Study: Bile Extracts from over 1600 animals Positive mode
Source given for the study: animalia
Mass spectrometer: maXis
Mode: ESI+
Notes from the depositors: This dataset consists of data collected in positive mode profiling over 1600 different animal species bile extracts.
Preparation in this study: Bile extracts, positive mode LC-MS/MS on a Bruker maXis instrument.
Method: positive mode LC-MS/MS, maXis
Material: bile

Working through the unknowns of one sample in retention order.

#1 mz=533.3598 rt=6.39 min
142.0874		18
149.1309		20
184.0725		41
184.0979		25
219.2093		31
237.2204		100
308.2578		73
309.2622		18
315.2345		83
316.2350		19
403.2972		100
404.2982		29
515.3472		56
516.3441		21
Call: Small ions: 142.0874 C7H12NO2+.

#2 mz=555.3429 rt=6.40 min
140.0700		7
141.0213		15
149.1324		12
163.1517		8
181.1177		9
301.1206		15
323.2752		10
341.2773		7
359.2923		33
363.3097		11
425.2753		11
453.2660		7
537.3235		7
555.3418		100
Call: Small ions: 149.1324 C11H17+.

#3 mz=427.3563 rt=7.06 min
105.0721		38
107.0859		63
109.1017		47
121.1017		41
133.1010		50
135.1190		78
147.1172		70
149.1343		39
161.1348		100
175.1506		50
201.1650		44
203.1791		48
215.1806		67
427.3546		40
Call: Best ion formula, uncertain: C29H47O2+. This ion alone may not settle the call.
Peak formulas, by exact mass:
- m/z 107.0859 C8H11+
- m/z 109.1017 C8H13+
- m/z 121.1017 C9H13+
- m/z 133.1010 C10H13+
- m/z 147.1172 C11H15+
- m/z 201.1650 C15H21+
- m/z 203.1791 C15H23+
- m/z 215.1806 C16H23+
- m/z 427.3546 C29H47O2+ precursor

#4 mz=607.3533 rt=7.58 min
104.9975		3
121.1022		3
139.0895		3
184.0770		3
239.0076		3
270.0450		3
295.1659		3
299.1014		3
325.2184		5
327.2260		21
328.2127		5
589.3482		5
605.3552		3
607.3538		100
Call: Mass differences fit H2O to 589.3482. Small ions: 121.1022 C9H13+.

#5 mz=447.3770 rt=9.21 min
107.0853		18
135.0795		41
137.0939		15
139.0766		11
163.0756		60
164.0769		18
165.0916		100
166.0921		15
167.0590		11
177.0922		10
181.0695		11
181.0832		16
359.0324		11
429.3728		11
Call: Small ions: 107.0853 C8H11+. Ranked ion formulas (unconfirmed): C24H51N2O5+, score 0.10.

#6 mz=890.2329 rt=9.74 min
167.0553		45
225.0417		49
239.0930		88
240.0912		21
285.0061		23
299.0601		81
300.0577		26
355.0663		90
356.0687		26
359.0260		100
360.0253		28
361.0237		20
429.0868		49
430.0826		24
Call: Likely siloxane background ion.

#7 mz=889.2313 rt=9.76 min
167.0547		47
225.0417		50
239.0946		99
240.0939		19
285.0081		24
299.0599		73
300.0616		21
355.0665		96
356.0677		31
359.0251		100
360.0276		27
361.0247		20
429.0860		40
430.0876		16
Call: Likely siloxane background ion.

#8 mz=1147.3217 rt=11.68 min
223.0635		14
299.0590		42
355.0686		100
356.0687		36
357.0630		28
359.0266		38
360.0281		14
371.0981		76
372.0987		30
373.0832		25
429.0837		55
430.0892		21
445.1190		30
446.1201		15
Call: Likely siloxane background ion.
